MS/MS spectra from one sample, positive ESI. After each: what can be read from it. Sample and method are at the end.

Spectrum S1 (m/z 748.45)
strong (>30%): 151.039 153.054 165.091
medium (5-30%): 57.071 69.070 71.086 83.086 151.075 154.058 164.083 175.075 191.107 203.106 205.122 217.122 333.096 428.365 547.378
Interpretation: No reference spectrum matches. No formula scored well. Fragments with one fitting formula: 153.054 C8H9O3+, 83.086 C6H11+, 71.086 C5H11+, 69.070 C5H9+, 57.071 C4H9+. Elutes at 8.3 min.

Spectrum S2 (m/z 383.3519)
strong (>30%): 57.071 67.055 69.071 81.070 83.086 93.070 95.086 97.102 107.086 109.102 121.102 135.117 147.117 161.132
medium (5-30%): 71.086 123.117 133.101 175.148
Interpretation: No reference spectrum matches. No formula scored well. Fragments with one fitting formula: 161.132 C12H17+, 147.117 C11H15+, 133.101 C10H13+, 123.117 C9H15+, 109.102 C8H13+, 107.086 C8H11+, 97.102 C7H13+, 95.086 C7H11+, 93.070 C7H9+, 83.086 C6H11+, 81.070 C6H9+, 71.086 C5H11+, 69.071 C5H9+. Elutes at 8.2 min.

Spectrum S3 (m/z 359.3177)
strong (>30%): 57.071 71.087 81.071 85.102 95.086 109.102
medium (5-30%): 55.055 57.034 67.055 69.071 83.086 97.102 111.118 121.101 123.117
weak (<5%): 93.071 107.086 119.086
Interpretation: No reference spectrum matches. No formula scored well. Fragments with one fitting formula: 123.117 C9H15+, 109.102 C8H13+. Elutes at 8.0 min.

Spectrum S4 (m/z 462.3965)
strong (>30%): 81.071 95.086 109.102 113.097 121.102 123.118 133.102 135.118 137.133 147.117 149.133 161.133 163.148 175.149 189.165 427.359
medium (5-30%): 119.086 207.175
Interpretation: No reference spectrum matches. No formula scored well. Fragments with one fitting formula: 163.148 C12H19+, 161.133 C12H17+, 149.133 C11H17+, 147.117 C11H15+, 137.133 C10H17+, 133.102 C10H13+, 123.118 C9H15+, 119.086 C9H11+, 113.097 C7H13O+, 109.102 C8H13+, 95.086 C7H11+. Elutes at 8.1 min.

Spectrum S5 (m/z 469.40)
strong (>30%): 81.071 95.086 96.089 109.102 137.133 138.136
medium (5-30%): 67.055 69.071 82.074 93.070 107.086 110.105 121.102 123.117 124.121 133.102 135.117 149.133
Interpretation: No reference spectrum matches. No formula scored well. Fragments with one fitting formula: 149.133 C11H17+, 137.133 C10H17+, 133.102 C10H13+, 123.117 C9H15+, 109.102 C8H13+, 107.086 C8H11+, 95.086 C7H11+, 93.070 C7H9+, 81.071 C6H9+, 69.071 C5H9+, 67.055 C5H7+. Elutes at 8.1 min.

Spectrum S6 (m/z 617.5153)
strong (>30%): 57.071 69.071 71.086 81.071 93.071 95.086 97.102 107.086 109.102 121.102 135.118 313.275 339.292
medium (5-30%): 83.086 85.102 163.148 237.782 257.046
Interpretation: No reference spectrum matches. No formula scored well. Fragments with one fitting formula: 163.148 C12H19+, 109.102 C8H13+, 95.086 C7H11+. Elutes at 8.3 min.

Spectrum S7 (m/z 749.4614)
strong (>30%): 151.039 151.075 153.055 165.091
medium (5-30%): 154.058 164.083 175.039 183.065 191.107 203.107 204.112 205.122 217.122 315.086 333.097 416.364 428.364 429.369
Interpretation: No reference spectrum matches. No formula scored well. Fragments with one fitting formula: 153.055 C8H9O3+. Elutes at 8.3 min.

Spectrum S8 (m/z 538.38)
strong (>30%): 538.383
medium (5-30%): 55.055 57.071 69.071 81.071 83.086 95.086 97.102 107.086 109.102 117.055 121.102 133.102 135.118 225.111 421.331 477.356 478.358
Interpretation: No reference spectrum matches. No formula scored well. Fragments with one fitting formula: 117.055 C5H9O3+, 107.086 C8H11+, 83.086 C6H11+. Elutes at 8.3 min.

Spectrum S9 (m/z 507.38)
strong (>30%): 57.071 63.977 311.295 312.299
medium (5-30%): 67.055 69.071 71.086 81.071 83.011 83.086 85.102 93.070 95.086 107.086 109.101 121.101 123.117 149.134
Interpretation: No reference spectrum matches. No formula scored well. Fragments with one fitting formula: 123.117 C9H15+, 109.101 C8H13+, 107.086 C8H11+, 95.086 C7H11+, 93.070 C7H9+, 85.102 C6H13+, 83.086 C6H11+, 81.071 C6H9+, 71.086 C5H11+, 69.071 C5H9+, 67.055 C5H7+. Elutes at 8.5 min.

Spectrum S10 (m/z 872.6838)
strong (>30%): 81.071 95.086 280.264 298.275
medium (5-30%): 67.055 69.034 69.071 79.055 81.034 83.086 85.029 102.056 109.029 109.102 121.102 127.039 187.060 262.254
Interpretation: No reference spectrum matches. No formula scored well. Fragments with one fitting formula: 127.039 C6H7O3+, 109.102 C8H13+, 109.029 C6H5O2+, 102.056 C4H8NO2+, 95.086 C7H11+, 85.029 C4H5O2+, 83.086 C6H11+, 81.071 C6H9+, 81.034 C5H5O+, 79.055 C6H7+, 69.071 C5H9+. Elutes at 8.2 min.

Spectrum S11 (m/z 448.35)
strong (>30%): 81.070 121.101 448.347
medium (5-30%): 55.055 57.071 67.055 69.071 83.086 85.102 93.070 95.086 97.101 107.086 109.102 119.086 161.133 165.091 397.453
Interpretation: Ion formula probably C28H47O4+. What was isolated is the M+1 isotope of that ion. (p = 0.88). Elutes at 8.5 min.

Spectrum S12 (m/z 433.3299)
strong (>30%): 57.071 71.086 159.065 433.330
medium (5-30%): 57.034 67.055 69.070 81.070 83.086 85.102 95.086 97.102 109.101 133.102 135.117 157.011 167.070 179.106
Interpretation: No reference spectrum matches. No formula scored well. Fragments with one fitting formula: 133.102 C10H13+, 109.101 C8H13+, 97.102 C7H13+, 95.086 C7H11+, 85.102 C6H13+, 83.086 C6H11+, 81.070 C6H9+, 71.086 C5H11+, 69.070 C5H9+, 67.055 C5H7+, 57.071 C4H9+, 57.034 C3H5O+. Elutes at 8.3 min.

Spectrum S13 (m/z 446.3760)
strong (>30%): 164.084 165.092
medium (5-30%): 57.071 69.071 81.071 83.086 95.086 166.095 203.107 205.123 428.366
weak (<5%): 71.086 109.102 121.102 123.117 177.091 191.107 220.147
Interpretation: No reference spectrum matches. No formula scored well. Fragments with one fitting formula: 165.092 C10H13O2+, 95.086 C7H11+. Elutes at 8.1 min.

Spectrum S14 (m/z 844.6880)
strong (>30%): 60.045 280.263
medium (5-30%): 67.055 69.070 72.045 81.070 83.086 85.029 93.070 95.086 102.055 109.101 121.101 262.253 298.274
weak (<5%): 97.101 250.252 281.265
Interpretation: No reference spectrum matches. No formula scored well. Fragments with one fitting formula: 109.101 C8H13+, 102.055 C4H8NO2+, 95.086 C7H11+, 93.070 C7H9+, 85.029 C4H5O2+, 83.086 C6H11+, 81.070 C6H9+, 72.045 C3H6NO+, 69.070 C5H9+, 67.055 C5H7+, 60.045 C2H6NO+. Elutes at 8.3 min.

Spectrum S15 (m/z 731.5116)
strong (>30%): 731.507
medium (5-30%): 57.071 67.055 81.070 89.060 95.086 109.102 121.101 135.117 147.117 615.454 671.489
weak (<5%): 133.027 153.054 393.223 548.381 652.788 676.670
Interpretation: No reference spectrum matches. No formula scored well. Fragments with one fitting formula: 147.117 C11H15+, 109.102 C8H13+, 95.086 C7H11+, 89.060 C4H9O2+, 81.070 C6H9+, 67.055 C5H7+. Elutes at 8.5 min.

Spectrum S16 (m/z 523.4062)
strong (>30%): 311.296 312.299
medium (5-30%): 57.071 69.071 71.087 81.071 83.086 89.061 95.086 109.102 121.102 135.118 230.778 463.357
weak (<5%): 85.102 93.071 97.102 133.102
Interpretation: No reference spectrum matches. No formula scored well. Fragments with one fitting formula: 109.102 C8H13+, 95.086 C7H11+, 83.086 C6H11+. Elutes at 8.5 min.

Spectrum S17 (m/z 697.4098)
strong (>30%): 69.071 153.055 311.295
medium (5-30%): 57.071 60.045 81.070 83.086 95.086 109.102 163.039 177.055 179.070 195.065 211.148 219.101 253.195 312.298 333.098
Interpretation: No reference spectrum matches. No formula scored well. Fragments with one fitting formula: 153.055 C8H9O3+, 109.102 C8H13+, 95.086 C7H11+, 83.086 C6H11+, 81.070 C6H9+, 69.071 C5H9+, 60.045 C2H6NO+, 57.071 C4H9+. Elutes at 8.2 min.

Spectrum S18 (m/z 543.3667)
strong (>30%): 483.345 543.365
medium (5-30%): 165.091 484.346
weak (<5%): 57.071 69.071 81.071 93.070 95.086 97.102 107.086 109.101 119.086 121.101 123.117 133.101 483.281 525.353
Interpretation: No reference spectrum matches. No formula scored well. Fragments with one fitting formula: 109.101 C8H13+, 95.086 C7H11+, 81.071 C6H9+. Elutes at 8.1 min.

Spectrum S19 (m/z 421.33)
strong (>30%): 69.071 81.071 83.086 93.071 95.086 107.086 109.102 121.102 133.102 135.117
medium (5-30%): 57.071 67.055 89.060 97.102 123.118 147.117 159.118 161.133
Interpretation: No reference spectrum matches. No formula scored well. Fragments with one fitting formula: 161.133 C12H17+, 159.118 C12H15+, 147.117 C11H15+, 133.102 C10H13+, 123.118 C9H15+, 109.102 C8H13+, 107.086 C8H11+, 97.102 C7H13+, 89.060 C4H9O2+. Elutes at 8.3 min.

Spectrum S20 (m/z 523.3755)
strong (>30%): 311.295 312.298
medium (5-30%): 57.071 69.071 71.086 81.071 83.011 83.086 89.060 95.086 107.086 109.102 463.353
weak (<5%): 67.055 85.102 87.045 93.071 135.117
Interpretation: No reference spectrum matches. No formula scored well. Fragments with one fitting formula: 109.102 C8H13+, 107.086 C8H11+, 95.086 C7H11+, 89.060 C4H9O2+, 83.086 C6H11+, 71.086 C5H11+. Elutes at 8.4 min.

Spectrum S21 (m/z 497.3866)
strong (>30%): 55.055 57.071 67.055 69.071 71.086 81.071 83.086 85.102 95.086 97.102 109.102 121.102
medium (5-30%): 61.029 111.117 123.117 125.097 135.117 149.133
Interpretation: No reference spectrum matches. No formula scored well. Fragments with one fitting formula: 149.133 C11H17+, 125.097 C8H13O+, 123.117 C9H15+, 111.117 C8H15+, 95.086 C7H11+. Elutes at 8.4 min.

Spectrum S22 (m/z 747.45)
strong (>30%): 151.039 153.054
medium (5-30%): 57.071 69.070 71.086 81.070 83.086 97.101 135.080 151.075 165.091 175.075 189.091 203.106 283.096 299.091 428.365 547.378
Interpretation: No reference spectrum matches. No formula scored well. Fragments with one fitting formula: 135.080 C9H11O+, 97.101 C7H13+, 83.086 C6H11+, 81.070 C6H9+, 71.086 C5H11+, 69.070 C5H9+, 57.071 C4H9+. Elutes at 8.3 min.

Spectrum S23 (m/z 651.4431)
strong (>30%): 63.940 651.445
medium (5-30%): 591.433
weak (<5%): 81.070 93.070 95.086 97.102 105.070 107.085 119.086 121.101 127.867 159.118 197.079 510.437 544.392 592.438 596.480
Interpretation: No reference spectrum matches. No formula scored well. Fragments with one fitting formula: 119.086 C9H11+, 107.085 C8H11+, 105.070 C8H9+, 97.102 C7H13+, 95.086 C7H11+, 93.070 C7H9+, 81.070 C6H9+. Elutes at 8.3 min.

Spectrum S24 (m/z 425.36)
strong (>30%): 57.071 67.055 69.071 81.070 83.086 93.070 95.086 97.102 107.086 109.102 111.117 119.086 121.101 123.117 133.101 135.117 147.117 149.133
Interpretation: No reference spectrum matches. No formula scored well. Fragments with one fitting formula: 149.133 C11H17+, 147.117 C11H15+, 133.101 C10H13+, 123.117 C9H15+, 119.086 C9H11+, 111.117 C8H15+, 109.102 C8H13+, 107.086 C8H11+, 97.102 C7H13+, 95.086 C7H11+, 93.070 C7H9+, 83.086 C6H11+, 81.070 C6H9+, 69.071 C5H9+, 67.055 C5H7+. Elutes at 8.5 min.

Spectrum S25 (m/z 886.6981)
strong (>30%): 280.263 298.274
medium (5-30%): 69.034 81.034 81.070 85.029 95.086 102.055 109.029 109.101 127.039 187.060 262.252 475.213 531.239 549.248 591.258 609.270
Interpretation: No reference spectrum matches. No formula scored well. Fragments with one fitting formula: 127.039 C6H7O3+, 109.101 C8H13+, 109.029 C6H5O2+, 102.055 C4H8NO2+, 95.086 C7H11+, 85.029 C4H5O2+, 81.070 C6H9+, 81.034 C5H5O+, 69.034 C4H5O+. Elutes at 8.3 min.

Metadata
Source: Euphorbiaceae
Instrument: Q-Exactive Plus
Study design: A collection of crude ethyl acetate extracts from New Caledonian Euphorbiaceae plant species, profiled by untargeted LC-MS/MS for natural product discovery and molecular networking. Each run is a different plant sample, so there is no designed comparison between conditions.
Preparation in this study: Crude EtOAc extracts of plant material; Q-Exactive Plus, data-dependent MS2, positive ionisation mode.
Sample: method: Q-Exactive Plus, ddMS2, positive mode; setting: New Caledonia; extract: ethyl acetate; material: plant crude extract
Dataset: New Caledonian Euphorbiaceae part1
